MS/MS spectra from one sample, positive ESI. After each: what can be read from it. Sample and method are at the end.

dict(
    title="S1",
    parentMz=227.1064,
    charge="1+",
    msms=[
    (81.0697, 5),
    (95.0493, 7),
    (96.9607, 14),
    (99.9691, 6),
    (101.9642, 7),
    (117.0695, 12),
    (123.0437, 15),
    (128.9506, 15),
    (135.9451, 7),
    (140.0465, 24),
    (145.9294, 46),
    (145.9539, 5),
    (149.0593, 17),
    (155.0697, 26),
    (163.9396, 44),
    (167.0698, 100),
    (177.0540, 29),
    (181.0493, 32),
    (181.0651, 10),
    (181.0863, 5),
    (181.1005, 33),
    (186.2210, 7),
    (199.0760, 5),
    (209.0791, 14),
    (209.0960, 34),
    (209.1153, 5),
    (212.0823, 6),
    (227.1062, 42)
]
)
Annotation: Best ion formula, uncertain: C15H15O2+. Much of the strong signal is not assigned to this ion. tR 8.9 min.

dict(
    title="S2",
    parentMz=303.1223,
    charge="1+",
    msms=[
    (91.0542, 9, "C7H7+"),
    (107.0491, 8, "C7H7O+ (C10H12O4 lost)"),
    (119.0491, 35, "C8H7O+ (C9H12O4 lost)"),
    (123.0440, 4, "C7H7O2+ (C10H12O3 lost)"),
    (131.0491, 16, "C9H7O+ (C8H12O4 lost)"),
    (133.0283, 7, "C8H5O2+ (C9H14O3 lost)"),
    (133.0647, 6, "C9H9O+ (C8H10O4 lost)"),
    (137.0597, 15, "C8H9O2+ (C9H10O3 lost)"),
    (140.0467, 9),
    (153.0545, 11, "C8H9O3+ (C9H10O2 lost)"),
    (155.0699, 5, "C8H11O3+ (C9H8O2 lost)"),
    (167.0702, 100, "C9H11O3+ (C8H8O2 lost)"),
    (168.0736, 6),
    (181.0646, 5, "C13H9O+ (C4H10O4 lost)"),
    (185.0961, 6, "C13H13O+ (C4H6O4 lost)"),
    (193.0859, 9, "C11H13O3+ (C6H6O2 lost)"),
    (195.0804, 8, "C14H11O+ (C3H8O4 lost)"),
    (209.0597, 10, "C14H9O2+ (C3H10O3 lost)"),
    (213.0908, 38, "C14H13O2+ (C3H6O3 lost)"),
    (213.9945, 4),
    (214.0945, 4),
    (225.0548, 4, "C14H9O3+ (C3H10O2 lost)"),
    (226.0625, 4),
    (229.0858, 15, "C14H13O3+ (C3H6O2 lost)"),
    (241.0856, 21, "C15H13O3+ (C2H6O2 lost)"),
    (253.0859, 5, "C16H13O3+ (CH6O2 lost)"),
    (257.0803, 7, "C15H13O4+ (C2H6O lost)"),
    (273.1116, 12, "C16H17O4+ (CH2O lost)")
]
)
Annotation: Best ion formula, uncertain: C17H19O5+. A better scan would help confirm this. (p = 0.72). tR 9.0 min.
Ranked candidates for C17H18O5 [M+H]+: COc1cc(C2COc3cc(O)ccc3C2)cc(O)c1OC, p=0.11; COc1ccc(C2COc3cc(O)ccc3C2)c(OC)c1O, p=0.07; 3-(2-Hydroxy-3,4-dimethoxyphenyl)-7-chromanol, COc1ccc(C2COc3cc(O)ccc3C2)c(O)c1OC, p=0.06; Sphaerosin, COc1c(O)ccc(C2COc3cc(O)ccc3C2)c1OC, p=0.03; 5'-Methoxyvestitol, COc1cc(O)c(C2COc3cc(O)ccc3C2)cc1OC, p=0.03; not listed, p=0.70

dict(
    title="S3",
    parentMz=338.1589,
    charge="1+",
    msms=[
    (91.0540, 9, "C7H7+"),
    (97.0283, 17, "C5H5O2+"),
    (119.0490, 100, "C8H7O+"),
    (120.0524, 5),
    (123.0433, 8, "C7H7O2+"),
    (131.0490, 24, "C9H7O+"),
    (137.0598, 5, "C8H9O2+"),
    (140.0468, 6),
    (147.0435, 4),
    (149.0594, 8, "C9H9O2+ (C8H15NO4 lost)"),
    (153.0548, 4, "C8H9O3+ (C9H15NO3 lost)"),
    (155.0702, 8, "C8H11O3+ (C9H13NO3 lost)"),
    (167.0700, 97, "C9H11O3+ (C8H13NO3 lost)"),
    (168.0738, 6),
    (175.0387, 7, "C10H7O3+ (C7H17NO3 lost)"),
    (177.0541, 17, "C10H9O3+ (C7H15NO3 lost)"),
    (195.0806, 5, "C14H11O+ (C3H13NO5 lost)"),
    (207.0649, 14, "C11H11O4+ (C6H13NO2 lost)"),
    (209.0810, 5, "C11H13O4+ (C6H11NO2 lost)"),
    (213.0905, 17, "C14H13O2+ (C3H11NO4 lost)"),
    (241.0853, 21, "C15H13O3+ (C2H11NO3 lost)"),
    (245.1177, 5, "C15H17O3+ (C2H7NO3 lost)"),
    (253.0859, 4, "C16H13O3+ (CH11NO3 lost)"),
    (273.1115, 45, "C16H17O4+ (CH7NO2 lost)"),
    (274.1147, 5)
]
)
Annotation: Best ion formula, uncertain: C17H24NO6+. (p = 0.57). tR 9.0 min.

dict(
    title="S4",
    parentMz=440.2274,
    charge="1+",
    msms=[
    (107.0490, 4, "C7H7O+"),
    (131.0490, 6, "C9H7O+"),
    (133.0645, 4),
    (137.0594, 4, "C8H9O2+"),
    (147.0438, 4, "C9H7O2+"),
    (151.0751, 3),
    (161.0598, 8, "C10H9O2+"),
    (163.0751, 20, "C10H11O2+"),
    (167.0701, 100, "C9H11O3+"),
    (168.0734, 5),
    (179.0701, 4),
    (181.0857, 7, "C10H13O3+"),
    (187.0749, 3),
    (193.0858, 32, "C11H13O3+"),
    (219.1019, 3),
    (233.1165, 5, "C14H17O3+"),
    (237.1121, 5, "C13H17O4+"),
    (299.0907, 3),
    (323.1272, 3)
]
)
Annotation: Tentatively 5,5'-Dimethoxysecoisolariciresinol, COc1cc(CC(CO)C(CO)Cc2cc(OC)c(O)c(OC)c2)cc(OC)c1O (C22H30O8, [M+NH4]+). Class: Dibenzylbutane lignans. (p = 0.53). tR 9.0 min.
Ranked candidates for C22H30O8 [M+NH4]+: 5,5'-Dimethoxysecoisolariciresinol, COc1cc(CC(CO)C(CO)Cc2cc(OC)c(O)c(OC)c2)cc(OC)c1O, p=0.53; not listed, p=0.47

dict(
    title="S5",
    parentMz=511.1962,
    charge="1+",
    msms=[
    (64.8970, 4),
    (90.9551, 4),
    (97.9115, 4),
    (137.0594, 100, "C8H9O2+"),
    (161.0597, 5, "C10H9O2+"),
    (164.1688, 4),
    (167.0701, 93, "C9H11O3+"),
    (181.0484, 5, "C9H9O4+"),
    (265.0870, 6, "C17H13O3+"),
    (285.1134, 5, "C17H17O4+"),
    (287.8868, 5),
    (295.0969, 8, "C18H15O4+"),
    (297.1135, 11, "C18H17O4+"),
    (315.1230, 6, "C18H19O5+ (C10H12O4 lost)"),
    (359.2874, 5),
    (372.0173, 5),
    (459.8734, 6)
]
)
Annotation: Best ion formula, uncertain: C28H31O9+. (p = 0.69). tR 9.0 min.

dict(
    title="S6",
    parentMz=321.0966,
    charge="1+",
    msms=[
    (91.0543, 39, "C7H7+"),
    (97.0283, 37, "C5H5O2+"),
    (119.0487, 100, "C8H7O+"),
    (123.0436, 23, "C7H7O2+ (C9H10O5 lost)"),
    (131.0488, 26, "C9H7O+ (C7H10O6 lost)"),
    (149.0230, 26, "C8H5O3+ (C8H12O4 lost)"),
    (149.0596, 40, "C9H9O2+ (C7H8O5 lost)"),
    (151.0385, 22, "C8H7O3+ (C8H10O4 lost)"),
    (152.0420, 29),
    (153.0543, 33, "C8H9O3+ (C8H8O4 lost)"),
    (167.0340, 31, "C8H7O4+ (C8H10O3 lost)"),
    (167.0698, 78, "C9H11O3+ (C7H6O4 lost)"),
    (177.0542, 41, "C10H9O3+ (C6H8O4 lost)"),
    (178.0582, 39),
    (181.0489, 25, "C9H9O4+ (C7H8O3 lost)"),
    (183.0441, 30, "C12H7O2+ (C4H10O5 lost)"),
    (187.0749, 30, "C12H11O2+ (C4H6O5 lost)"),
    (197.0593, 33, "C13H9O2+ (C3H8O5 lost)"),
    (209.0594, 35, "C14H9O2+ (C2H8O5 lost)"),
    (213.0910, 40, "C14H13O2+ (C2H4O5 lost)"),
    (215.0698, 25, "C13H11O3+ (C3H6O4 lost)"),
    (219.0656, 22, "C12H11O4+ (C4H6O3 lost)"),
    (219.1012, 35, "C13H15O3+ (C3H2O4 lost)"),
    (229.0849, 50, "C14H13O3+ (C2H4O4 lost)"),
    (241.0849, 66, "C15H13O3+ (CH4O4 lost)"),
    (257.0807, 51, "C15H13O4+ (CH2O2 + H2O lost)"),
    (259.0953, 22, "C15H15O4+ (CH2O3 lost)"),
    (275.0910, 25, "C15H15O5+ (CH2O2 lost)")
]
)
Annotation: Best ion formula, uncertain: C16H17O7+. (p = 0.81). tR 9.0 min.

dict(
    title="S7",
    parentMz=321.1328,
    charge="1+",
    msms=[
    (91.0541, 27, "C7H7+"),
    (97.0283, 16, "C5H5O2+"),
    (105.0333, 6, "C7H5O+"),
    (107.0490, 10, "C7H7O+"),
    (119.0489, 100, "C8H7O+"),
    (123.0440, 15, "C7H7O2+ (C10H14O4 lost)"),
    (131.0489, 20, "C9H7O+ (C8H14O5 lost)"),
    (137.0597, 6, "C8H9O2+ (C9H12O4 lost)"),
    (149.0236, 12, "C8H5O3+ (C9H16O3 lost)"),
    (149.0597, 20, "C9H9O2+ (C8H12O4 lost)"),
    (153.0548, 23, "C8H9O3+ (C9H12O3 lost)"),
    (154.0616, 10),
    (167.0338, 20, "C8H7O4+ (C9H14O2 lost)"),
    (167.0700, 74, "C9H11O3+ (C8H10O3 lost)"),
    (169.0636, 6, "C12H9O+ (C5H12O5 lost)"),
    (177.0544, 18, "C10H9O3+ (C7H12O3 lost)"),
    (178.0587, 11),
    (183.0441, 18),
    (209.0602, 15, "C14H9O2+ (C3H12O4 lost)"),
    (213.0906, 30, "C14H13O2+ (C3H8O4 lost)"),
    (215.0709, 6, "C13H11O3+ (C4H10O3 lost)"),
    (229.0851, 19, "C14H13O3+ (C3H8O3 lost)"),
    (241.0858, 34, "C15H13O3+ (C2H8O3 lost)"),
    (243.0658, 6, "C14H11O4+ (C3H10O2 lost)"),
    (257.0807, 18, "C15H13O4+ (C2H8O2 lost)"),
    (259.0962, 12, "C15H15O4+ (C2H6O2 lost)"),
    (273.1126, 11, "C16H17O4+ (CH4O2 lost)"),
    (275.0908, 10, "C15H15O5+ (C2H6O lost)")
]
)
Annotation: Best ion formula, uncertain: C17H21O6+. (p = 0.57). tR 9.1 min.
Ranked candidates for C17H20O6 [M+H]+: Oleacein, CC=C(C=O)C(CC=O)CC(=O)OCCc1ccc(O)c(O)c1, p=0.13; not listed, p=0.87

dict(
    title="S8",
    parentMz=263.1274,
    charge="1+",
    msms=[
    (105.0698, 10, "C8H9+ (C7H10O4 lost)"),
    (107.0489, 6, "C7H7O+ (C8H12O3 lost)"),
    (131.0492, 12, "C9H7O+ (C6H12O3 lost)"),
    (133.0646, 100, "C9H9O+ (C6H10O3 lost)"),
    (134.0683, 4),
    (145.0650, 4),
    (155.1067, 4, "C9H15O2+ (C6H4O2 lost)"),
    (157.0650, 12, "C11H9O+ (C4H10O3 lost)"),
    (185.0600, 14, "C12H9O2+ (C3H10O2 lost)"),
    (185.0962, 9, "C13H13O+ (C2H6O3 lost)"),
    (191.0344, 11, "C10H7O4+ (C5H12 lost)"),
    (203.0698, 4, "C12H11O3+ (C3H8O lost)"),
    (213.0541, 5),
    (227.1063, 4, "C15H15O2+ (2 H2O lost)"),
    (229.1425, 5),
    (245.0812, 4)
]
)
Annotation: Likely formula C15H18O4 ([M+H]+, ion C15H19O4+). (p = 0.83). tR 9.1 min.
Ranked candidates for C15H18O4 [M+H]+: O=C1C=CCC(CC(O)CCc2ccc(O)cc2)O1, p=0.19; O=C1CC2CC(CC(CCc3ccc(O)cc3)O2)O1, p=0.12; not listed, p=0.69

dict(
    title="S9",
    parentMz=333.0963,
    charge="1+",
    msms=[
    (97.0283, 12, "C5H5O2+"),
    (105.0333, 14, "C7H5O+"),
    (107.0489, 7, "C7H7O+"),
    (137.0597, 95, "C8H9O2+ (C9H8O5 lost)"),
    (139.0382, 10, "C7H7O3+ (C10H10O4 lost)"),
    (149.0597, 58, "C9H9O2+ (C8H8O5 lost)"),
    (153.0544, 13, "C8H9O3+ (C9H8O4 lost)"),
    (154.0622, 69),
    (167.0704, 100, "C9H11O3+ (C8H6O4 lost)"),
    (181.0512, 8, "C9H9O4+ (C8H8O3 lost)"),
    (185.0603, 10, "C12H9O2+ (C5H8O5 lost)"),
    (209.0605, 14, "C14H9O2+ (C3H8O5 lost)"),
    (211.0746, 13, "C14H11O2+ (C3H6O5 lost)"),
    (213.0548, 15, "C13H9O3+ (C4H8O4 lost)"),
    (227.0716, 12, "C14H11O3+ (C3H6O4 lost)"),
    (239.0702, 51, "C15H11O3+ (C2H6O4 lost)"),
    (241.0504, 11, "C14H9O4+ (C3H8O3 lost)"),
    (241.0842, 12, "C15H13O3+ (C2H4O4 lost)"),
    (242.7225, 8),
    (243.0655, 9, "C14H11O4+ (C3H6O3 lost)"),
    (255.0652, 15, "C15H11O4+ (C2H6O3 lost)"),
    (259.0964, 9, "C15H15O4+ (C2H2O3 lost)"),
    (273.0753, 44, "C15H13O5+ (C2H4O2 lost)"),
    (287.0920, 16, "C16H15O5+ (CH2O2 lost)"),
    (299.0923, 14),
    (305.1023, 29, "C16H17O6+ (CO lost)")
]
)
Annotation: Best ion formula, uncertain: C17H17O7+. (p = 0.81). tR 9.1 min.
Ranked candidates for C17H16O7 [M+H]+: parvisoflavanone, COc1c(O)ccc(C2COc3cc(O)cc(O)c3C2=O)c1OC, p=0.19; COc1cc(OC)c(C2COc3cc(O)cc(O)c3C2=O)cc1O, p=0.16; not listed, p=0.65

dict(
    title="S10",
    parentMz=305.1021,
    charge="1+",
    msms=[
    (69.0699, 17, "C5H9+"),
    (91.0537, 4),
    (105.0333, 16, "C7H5O+"),
    (107.0489, 7, "C7H7O+ (C9H10O5 lost)"),
    (111.1169, 14),
    (119.0488, 4),
    (123.0437, 4),
    (137.0594, 9, "C8H9O2+ (C8H8O4 lost)"),
    (138.0629, 9),
    (153.0541, 10, "C8H9O3+ (C8H8O3 lost)"),
    (153.0697, 8, "C12H9+ (C4H8O6 lost)"),
    (167.0338, 4),
    (167.0701, 12, "C9H11O3+ (C7H6O3 lost)"),
    (168.0732, 9),
    (181.0644, 45, "C13H9O+ (C3H8O5 lost)"),
    (199.0752, 8, "C13H11O2+ (C3H6O4 lost)"),
    (209.0594, 70, "C14H9O2+ (C2H8O4 lost)"),
    (210.0632, 8),
    (213.0565, 4, "C13H9O3+ (C3H8O3 lost)"),
    (213.0907, 100, "C14H13O2+ (C2H4O4 lost)"),
    (214.0936, 16),
    (226.0620, 47),
    (227.0690, 9, "C14H11O3+ (C2H6O3 lost)"),
    (241.0486, 4),
    (241.0850, 37, "C15H13O3+ (CH2O2 + H2O lost)"),
    (242.0891, 8),
    (269.0802, 4),
    (286.2199, 8)
]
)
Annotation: Likely formula C16H16O6 ([M+H]+, ion C16H17O6+). (p = 0.81). tR 9.1 min.

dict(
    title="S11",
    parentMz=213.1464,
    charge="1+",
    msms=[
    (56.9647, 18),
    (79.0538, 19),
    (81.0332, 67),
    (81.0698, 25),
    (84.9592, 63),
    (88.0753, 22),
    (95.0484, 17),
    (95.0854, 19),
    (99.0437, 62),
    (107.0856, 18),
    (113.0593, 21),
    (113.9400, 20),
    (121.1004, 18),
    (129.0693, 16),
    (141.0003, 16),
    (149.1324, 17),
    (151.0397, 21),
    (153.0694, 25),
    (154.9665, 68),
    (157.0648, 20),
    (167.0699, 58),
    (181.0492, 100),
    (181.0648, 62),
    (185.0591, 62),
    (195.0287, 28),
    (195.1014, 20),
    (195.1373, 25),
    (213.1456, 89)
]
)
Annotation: Best ion formula, uncertain: C10H22NaO3+. Another ion of the same compound would help confirm this. tR 9.1 min.

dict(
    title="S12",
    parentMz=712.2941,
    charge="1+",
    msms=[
    (135.0437, 4, "C8H7O2+"),
    (137.0595, 65, "C8H9O2+"),
    (149.0598, 9, "C9H9O2+"),
    (161.0597, 6, "C10H9O2+"),
    (167.0700, 10, "C9H11O3+"),
    (221.0594, 6, "C15H9O2+"),
    (253.0859, 4),
    (265.0844, 8, "C17H13O3+"),
    (271.0958, 100, "C16H15O4+"),
    (272.0997, 6),
    (277.0853, 5, "C18H13O3+"),
    (285.1123, 10, "C17H17O4+"),
    (289.0871, 4, "C19H13O3+"),
    (297.1115, 25, "C18H17O4+"),
    (309.1107, 12, "C19H17O4+"),
    (315.1249, 4),
    (321.1117, 7, "C20H17O4+"),
    (327.1223, 6, "C19H19O5+"),
    (339.1228, 6, "C20H19O5+"),
    (340.1310, 4, "C23H18NO2+")
]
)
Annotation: Likely formula C37H42O13 ([M+NH4]+, ion C37H46NO13+). (p = 0.81). tR 9.1 min.

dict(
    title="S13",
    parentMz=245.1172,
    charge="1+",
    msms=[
    (79.9877, 3),
    (79.9926, 3),
    (83.0028, 3),
    (105.0334, 100, "C7H5O+ (C8H12O2 lost)"),
    (109.0644, 4),
    (112.0876, 3),
    (125.0961, 5, "C8H13O+ (C7H4O2 lost)"),
    (129.0700, 3),
    (133.0645, 12, "C9H9O+ (C6H8O2 lost)"),
    (157.0646, 5, "C11H9O+ (C4H8O2 lost)"),
    (163.0229, 13),
    (167.0338, 30),
    (171.0808, 4),
    (172.0281, 18),
    (181.0340, 3),
    (185.0600, 18, "C12H9O2+ (C3H8O lost)"),
    (185.0961, 6, "C13H13O+ (C2H4O2 lost)"),
    (192.0788, 4),
    (213.0553, 13),
    (227.1077, 4, "C15H15O2+ (H2O lost)"),
    (245.1167, 7, "C15H17O3+ precursor")
]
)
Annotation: Best ion formula, uncertain: C15H17O3+. (p = 0.70). tR 9.1 min.

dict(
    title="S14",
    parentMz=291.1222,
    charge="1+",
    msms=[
    (91.0540, 68, "C7H7+"),
    (105.0332, 89, "C7H5O+ (C9H14O4 lost)"),
    (105.0696, 38, "C8H9+ (C8H10O5 lost)"),
    (111.0437, 22, "C6H7O2+ (C10H12O3 lost)"),
    (117.0696, 52, "C9H9+ (C7H10O5 lost)"),
    (119.0853, 29, "C9H11+ (C7H8O5 lost)"),
    (127.0387, 30, "C6H7O3+ (C10H12O2 lost)"),
    (129.0699, 58, "C10H9+ (C6H10O5 lost)"),
    (141.0694, 27, "C11H9+ (C5H10O5 lost)"),
    (143.0860, 37, "C11H11+ (C5H8O5 lost)"),
    (157.1007, 39, "C12H13+ (C4H6O5 lost)"),
    (159.0802, 60, "C11H11O+ (C5H8O4 lost)"),
    (167.0852, 77, "C13H11+ (C3H8O5 lost)"),
    (171.0800, 32, "C12H11O+ (C4H8O4 lost)"),
    (177.0545, 23, "C10H9O3+ (C6H10O2 lost)"),
    (181.0495, 93, "C9H9O4+ (C7H10O lost)"),
    (185.0596, 56, "C12H9O2+ (C4H10O3 lost)"),
    (185.0952, 41, "C13H13O+ (C3H6O4 lost)"),
    (195.0800, 47, "C14H11O+ (C2H8O4 lost)"),
    (199.0752, 39, "C13H11O2+ (C3H8O3 lost)"),
    (199.1118, 24, "C14H15O+ (C2H4O4 lost)"),
    (213.0544, 100, "C13H9O3+ (C3H10O2 lost)"),
    (213.0900, 42, "C14H13O2+ (C2H6O3 lost)"),
    (217.1216, 32, "C14H17O2+ (C2H2O3 lost)"),
    (229.0861, 23, "C14H13O3+ (C2H6O2 lost)"),
    (241.0490, 67),
    (244.1089, 34),
    (245.1169, 38, "C15H17O3+ (CH2O2 lost)")
]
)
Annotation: Likely formula C16H18O5 ([M+H]+, ion C16H19O5+). (p = 0.82). tR 9.1 min.

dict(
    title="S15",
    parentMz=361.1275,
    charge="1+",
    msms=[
    (60.0629, 6),
    (75.0259, 9),
    (91.0540, 11, "C7H7+"),
    (102.9996, 6),
    (105.0698, 14, "C8H9+"),
    (119.0489, 16, "C8H7O+"),
    (131.0488, 12, "C9H7O+"),
    (133.0647, 37, "C9H9O+"),
    (137.0596, 44, "C8H9O2+"),
    (147.0437, 63, "C9H7O2+"),
    (153.0538, 14, "C8H9O3+"),
    (161.0593, 37, "C10H9O2+"),
    (162.0672, 100),
    (163.0747, 17, "C10H11O2+ (C9H10O5 lost)"),
    (165.0546, 13, "C9H9O3+ (C10H12O4 lost)"),
    (167.0705, 32, "C9H11O3+ (C10H10O4 lost)"),
    (179.0704, 10, "C10H11O3+ (C9H10O4 lost)"),
    (181.0494, 34, "C9H9O4+ (C10H12O3 lost)"),
    (221.0779, 8),
    (272.0699, 8),
    (273.1145, 7, "C16H17O4+ (C3H4O3 lost)")
]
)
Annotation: Likely formula C19H20O7 ([M+H]+, ion C19H21O7+). (p = 0.75). tR 9.1 min.

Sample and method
The study covers: Bacteria, Fungi
Acquired on: Q Exactive Plus
Study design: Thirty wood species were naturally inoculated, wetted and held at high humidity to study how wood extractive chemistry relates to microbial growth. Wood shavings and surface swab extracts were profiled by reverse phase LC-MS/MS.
Run details: method: reverse phase LC-MS/MS, Q Exactive Plus; extract: 50% methanol soak; material: wood shavings extract
Title: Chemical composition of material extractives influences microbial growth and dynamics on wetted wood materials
